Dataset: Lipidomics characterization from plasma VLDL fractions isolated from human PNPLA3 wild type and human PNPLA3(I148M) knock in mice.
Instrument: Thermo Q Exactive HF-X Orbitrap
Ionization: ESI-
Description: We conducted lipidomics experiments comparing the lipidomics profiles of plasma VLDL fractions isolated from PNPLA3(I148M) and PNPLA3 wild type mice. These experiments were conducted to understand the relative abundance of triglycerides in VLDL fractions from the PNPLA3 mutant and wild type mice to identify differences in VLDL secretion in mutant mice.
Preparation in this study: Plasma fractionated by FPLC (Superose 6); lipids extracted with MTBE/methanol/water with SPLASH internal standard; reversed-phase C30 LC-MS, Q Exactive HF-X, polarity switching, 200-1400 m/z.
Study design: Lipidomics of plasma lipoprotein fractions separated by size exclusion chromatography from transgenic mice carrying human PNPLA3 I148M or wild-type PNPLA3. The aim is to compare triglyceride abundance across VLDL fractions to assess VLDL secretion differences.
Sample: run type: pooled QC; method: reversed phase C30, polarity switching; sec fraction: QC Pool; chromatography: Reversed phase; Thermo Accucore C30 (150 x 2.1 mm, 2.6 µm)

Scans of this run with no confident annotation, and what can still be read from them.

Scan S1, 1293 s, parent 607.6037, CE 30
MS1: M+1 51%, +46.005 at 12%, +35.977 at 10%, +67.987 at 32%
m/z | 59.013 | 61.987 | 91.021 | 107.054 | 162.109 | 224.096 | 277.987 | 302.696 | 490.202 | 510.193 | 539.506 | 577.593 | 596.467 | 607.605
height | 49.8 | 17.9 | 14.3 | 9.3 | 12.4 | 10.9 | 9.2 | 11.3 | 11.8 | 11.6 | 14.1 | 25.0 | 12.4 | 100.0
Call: Ion formula probably C40H79O3-. A better scan would help confirm this.

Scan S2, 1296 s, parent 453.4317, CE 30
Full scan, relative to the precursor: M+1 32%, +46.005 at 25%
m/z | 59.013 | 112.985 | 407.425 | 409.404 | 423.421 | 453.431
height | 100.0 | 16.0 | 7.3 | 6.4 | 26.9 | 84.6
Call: Ion formula C29H57O3-; adduct and structure open.

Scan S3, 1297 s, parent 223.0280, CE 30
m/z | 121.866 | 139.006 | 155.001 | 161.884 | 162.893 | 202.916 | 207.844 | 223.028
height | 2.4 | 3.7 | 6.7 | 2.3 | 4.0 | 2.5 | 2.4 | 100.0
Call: Reads as inorganic or metal-containing ion. Estimated probability 0.65.

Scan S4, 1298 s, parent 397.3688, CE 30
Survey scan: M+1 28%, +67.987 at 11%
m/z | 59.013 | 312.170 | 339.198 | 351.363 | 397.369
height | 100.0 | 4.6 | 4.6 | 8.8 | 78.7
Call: Ion formula C25H49O3-; adduct and structure open.

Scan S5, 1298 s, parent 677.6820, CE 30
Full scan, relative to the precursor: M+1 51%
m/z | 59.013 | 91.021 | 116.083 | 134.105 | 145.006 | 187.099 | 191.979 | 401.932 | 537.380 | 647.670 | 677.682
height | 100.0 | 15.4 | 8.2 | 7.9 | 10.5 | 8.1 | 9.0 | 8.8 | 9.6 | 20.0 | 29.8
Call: Neutral losses: CH2O to 647.670.

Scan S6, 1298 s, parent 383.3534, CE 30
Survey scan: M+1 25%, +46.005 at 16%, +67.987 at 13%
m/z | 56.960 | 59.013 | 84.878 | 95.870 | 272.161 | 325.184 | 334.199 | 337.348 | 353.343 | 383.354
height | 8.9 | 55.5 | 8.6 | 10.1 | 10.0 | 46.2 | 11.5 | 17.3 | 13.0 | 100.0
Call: Ion formula C24H47O3-; adduct and structure open.

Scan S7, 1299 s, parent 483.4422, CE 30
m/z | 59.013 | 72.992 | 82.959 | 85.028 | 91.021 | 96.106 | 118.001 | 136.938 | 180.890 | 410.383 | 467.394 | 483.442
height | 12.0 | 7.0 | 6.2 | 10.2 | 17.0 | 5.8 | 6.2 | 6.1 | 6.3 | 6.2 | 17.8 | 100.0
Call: Ion formula probably C30H59O4-. The spectrum may be mixed.

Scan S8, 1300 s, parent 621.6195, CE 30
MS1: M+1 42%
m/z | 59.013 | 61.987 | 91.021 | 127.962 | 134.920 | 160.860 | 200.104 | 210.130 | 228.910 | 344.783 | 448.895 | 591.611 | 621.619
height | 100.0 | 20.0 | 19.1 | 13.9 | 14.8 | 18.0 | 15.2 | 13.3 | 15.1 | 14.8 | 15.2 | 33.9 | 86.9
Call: Reads as inorganic or metal-containing ion. Estimated probability 0.65.

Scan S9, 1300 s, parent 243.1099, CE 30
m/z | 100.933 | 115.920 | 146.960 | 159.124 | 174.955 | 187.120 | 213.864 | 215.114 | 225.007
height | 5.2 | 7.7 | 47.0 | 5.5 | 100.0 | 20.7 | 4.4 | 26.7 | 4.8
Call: Unassigned. The spectrum may be mixed.

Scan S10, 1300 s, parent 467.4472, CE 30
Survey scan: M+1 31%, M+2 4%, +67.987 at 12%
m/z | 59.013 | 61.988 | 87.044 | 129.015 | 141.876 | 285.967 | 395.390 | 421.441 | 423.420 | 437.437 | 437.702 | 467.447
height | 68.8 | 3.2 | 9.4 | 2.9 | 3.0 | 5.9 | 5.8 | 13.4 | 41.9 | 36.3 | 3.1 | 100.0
annotation | - | - | C4H7O2- | - | - | - | - | C29H57O- | C28H55O2- | C29H57O2- | - | precursor
Call: Ion formula C30H59O3-; adduct and structure open. Likely class: Fatty Acyls. Estimated probability 0.99.

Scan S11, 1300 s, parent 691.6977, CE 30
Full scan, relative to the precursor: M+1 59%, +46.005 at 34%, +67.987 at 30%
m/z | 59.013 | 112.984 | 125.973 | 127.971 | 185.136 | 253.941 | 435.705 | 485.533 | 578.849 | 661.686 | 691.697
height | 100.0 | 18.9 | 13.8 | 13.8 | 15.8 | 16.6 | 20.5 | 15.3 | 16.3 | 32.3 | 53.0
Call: Reads as inorganic or metal-containing ion. Estimated probability 0.65.

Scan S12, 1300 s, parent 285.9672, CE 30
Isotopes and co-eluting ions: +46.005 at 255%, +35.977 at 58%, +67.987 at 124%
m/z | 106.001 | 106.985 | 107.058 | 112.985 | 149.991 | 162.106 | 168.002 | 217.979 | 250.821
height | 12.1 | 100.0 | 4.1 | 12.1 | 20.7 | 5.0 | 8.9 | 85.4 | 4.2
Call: Reads as inorganic or metal-containing ion. Estimated probability 0.80.

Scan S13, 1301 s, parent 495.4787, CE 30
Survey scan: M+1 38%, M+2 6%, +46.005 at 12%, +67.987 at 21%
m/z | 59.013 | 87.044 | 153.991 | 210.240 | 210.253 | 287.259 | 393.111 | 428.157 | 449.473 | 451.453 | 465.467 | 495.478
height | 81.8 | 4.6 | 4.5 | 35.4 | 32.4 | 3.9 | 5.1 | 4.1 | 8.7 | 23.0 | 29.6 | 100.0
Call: Ion formula C32H63O3-; adduct and structure open.

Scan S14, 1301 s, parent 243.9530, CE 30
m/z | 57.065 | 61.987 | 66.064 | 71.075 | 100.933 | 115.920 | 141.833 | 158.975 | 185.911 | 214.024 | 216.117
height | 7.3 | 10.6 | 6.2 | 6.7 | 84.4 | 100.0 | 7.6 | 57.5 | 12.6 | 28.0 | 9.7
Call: Reads as inorganic or metal-containing ion. Estimated probability 0.80.

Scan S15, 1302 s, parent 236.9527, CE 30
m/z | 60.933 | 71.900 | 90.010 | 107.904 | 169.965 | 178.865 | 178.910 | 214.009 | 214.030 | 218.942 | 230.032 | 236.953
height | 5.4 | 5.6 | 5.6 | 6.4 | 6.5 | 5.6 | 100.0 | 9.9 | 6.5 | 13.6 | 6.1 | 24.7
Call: Reads as inorganic or metal-containing ion. Estimated probability 0.65.

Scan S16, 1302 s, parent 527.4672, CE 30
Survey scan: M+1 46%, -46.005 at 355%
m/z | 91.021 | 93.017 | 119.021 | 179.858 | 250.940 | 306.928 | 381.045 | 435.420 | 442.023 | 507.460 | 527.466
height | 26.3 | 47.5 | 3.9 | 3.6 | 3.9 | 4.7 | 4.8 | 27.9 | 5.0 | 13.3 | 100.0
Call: Ion formula probably C32H63O5-. This ion alone may not settle the call.

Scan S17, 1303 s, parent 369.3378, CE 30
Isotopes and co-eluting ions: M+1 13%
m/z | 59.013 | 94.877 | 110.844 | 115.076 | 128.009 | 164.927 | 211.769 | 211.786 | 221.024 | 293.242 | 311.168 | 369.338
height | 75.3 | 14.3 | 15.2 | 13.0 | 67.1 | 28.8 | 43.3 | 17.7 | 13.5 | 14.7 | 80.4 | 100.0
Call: Ion formula probably C23H45O3-. Some main peaks are unassigned, so the spectrum may be mixed.

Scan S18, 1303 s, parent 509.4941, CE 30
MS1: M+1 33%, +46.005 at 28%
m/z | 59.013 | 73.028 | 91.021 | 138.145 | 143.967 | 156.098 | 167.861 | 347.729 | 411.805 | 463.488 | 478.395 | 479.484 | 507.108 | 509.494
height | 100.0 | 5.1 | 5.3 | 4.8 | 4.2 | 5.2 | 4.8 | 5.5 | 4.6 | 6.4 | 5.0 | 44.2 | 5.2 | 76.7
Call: Ion formula probably C33H65O3-.

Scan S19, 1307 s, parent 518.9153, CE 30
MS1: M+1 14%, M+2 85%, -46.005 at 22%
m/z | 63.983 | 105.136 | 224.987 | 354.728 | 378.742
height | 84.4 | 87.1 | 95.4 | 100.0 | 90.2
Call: Reads as inorganic or metal-containing ion. Estimated probability 0.65.

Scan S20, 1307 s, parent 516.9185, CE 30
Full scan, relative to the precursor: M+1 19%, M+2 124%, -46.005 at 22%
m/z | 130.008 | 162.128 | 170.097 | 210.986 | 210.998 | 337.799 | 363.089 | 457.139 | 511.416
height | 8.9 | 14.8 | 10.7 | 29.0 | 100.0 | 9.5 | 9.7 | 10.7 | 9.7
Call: No confident match or formula.

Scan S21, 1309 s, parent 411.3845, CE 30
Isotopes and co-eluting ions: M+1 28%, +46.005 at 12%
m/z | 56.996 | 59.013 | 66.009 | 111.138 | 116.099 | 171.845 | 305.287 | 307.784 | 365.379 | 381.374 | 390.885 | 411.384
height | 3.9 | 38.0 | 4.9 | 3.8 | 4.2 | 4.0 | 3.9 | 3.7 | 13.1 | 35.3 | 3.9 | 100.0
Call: Neutral losses: CH2O to 381.374, CH2O2 to 365.379.

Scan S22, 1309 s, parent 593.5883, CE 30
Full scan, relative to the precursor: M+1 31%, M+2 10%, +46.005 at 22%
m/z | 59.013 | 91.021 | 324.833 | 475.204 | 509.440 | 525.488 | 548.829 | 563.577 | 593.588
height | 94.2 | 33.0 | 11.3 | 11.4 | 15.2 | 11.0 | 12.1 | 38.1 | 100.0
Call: Ion formula probably C39H77O3-.

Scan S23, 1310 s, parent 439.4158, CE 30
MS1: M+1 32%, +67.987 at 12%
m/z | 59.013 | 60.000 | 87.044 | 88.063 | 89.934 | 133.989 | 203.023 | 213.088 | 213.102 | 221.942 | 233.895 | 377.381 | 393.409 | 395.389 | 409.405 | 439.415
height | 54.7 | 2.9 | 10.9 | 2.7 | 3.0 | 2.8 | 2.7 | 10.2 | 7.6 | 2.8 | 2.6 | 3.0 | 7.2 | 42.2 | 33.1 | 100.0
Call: Ion formula C28H55O3-; adduct and structure open.

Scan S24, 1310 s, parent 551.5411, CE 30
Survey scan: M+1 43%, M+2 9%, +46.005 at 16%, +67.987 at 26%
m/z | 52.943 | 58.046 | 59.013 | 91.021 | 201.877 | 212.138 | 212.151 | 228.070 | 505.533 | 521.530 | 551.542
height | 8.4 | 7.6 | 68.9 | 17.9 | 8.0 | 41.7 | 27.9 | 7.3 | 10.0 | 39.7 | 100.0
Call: Ion formula C36H71O3-; adduct and structure open. A better scan would help confirm this.

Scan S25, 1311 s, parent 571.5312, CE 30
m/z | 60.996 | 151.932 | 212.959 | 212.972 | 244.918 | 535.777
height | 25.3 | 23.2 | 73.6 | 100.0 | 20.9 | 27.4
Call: Reads as inorganic or metal-containing ion. Estimated probability 0.65. The spectrum may be mixed.
